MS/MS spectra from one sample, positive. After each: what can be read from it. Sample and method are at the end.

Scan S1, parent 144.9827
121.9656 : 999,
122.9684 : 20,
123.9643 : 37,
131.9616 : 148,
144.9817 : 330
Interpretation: Reads as inorganic or metal-containing ion. (p = 0.80). Eluted at 593 s.

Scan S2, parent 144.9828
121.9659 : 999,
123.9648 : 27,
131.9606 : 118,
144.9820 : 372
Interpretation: Reads as inorganic or metal-containing ion. (p = 0.80). Eluted at 593 s.

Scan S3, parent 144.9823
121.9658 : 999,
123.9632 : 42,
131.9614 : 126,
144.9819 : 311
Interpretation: Reads as inorganic or metal-containing ion. (p = 0.80). Eluted at 603 s.

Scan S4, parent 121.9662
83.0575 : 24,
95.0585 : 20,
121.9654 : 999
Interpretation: Reads as inorganic or metal-containing ion. This scan alone may not settle the call. (p = 0.56). Eluted at 604 s.

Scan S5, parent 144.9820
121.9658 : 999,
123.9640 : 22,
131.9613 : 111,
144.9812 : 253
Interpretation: Reads as inorganic or metal-containing ion. (p = 0.80). Eluted at 602 s.

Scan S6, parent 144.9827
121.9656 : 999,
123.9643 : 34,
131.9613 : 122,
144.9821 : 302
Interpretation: Reads as inorganic or metal-containing ion. (p = 0.80). Eluted at 601 s.

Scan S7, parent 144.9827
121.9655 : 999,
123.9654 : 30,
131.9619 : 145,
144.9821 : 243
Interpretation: Reads as inorganic or metal-containing ion. (p = 0.80). Eluted at 596 s.

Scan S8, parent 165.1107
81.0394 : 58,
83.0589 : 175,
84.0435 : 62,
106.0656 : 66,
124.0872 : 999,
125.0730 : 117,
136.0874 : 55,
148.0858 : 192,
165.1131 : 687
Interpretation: Low-mass fragments fit 148.0858 C8H10N3+. No formula scored well. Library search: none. Eluted at 591 s.

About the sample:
Sample origin: Homo sapiens
MS platform: maXis
Preparation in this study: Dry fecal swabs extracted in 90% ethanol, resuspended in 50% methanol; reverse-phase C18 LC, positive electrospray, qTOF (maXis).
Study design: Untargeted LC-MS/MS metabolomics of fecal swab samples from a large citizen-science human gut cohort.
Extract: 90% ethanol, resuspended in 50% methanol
Material: feces
Clinical group: healthy
Data set: AmericanGut3K dataset
Repository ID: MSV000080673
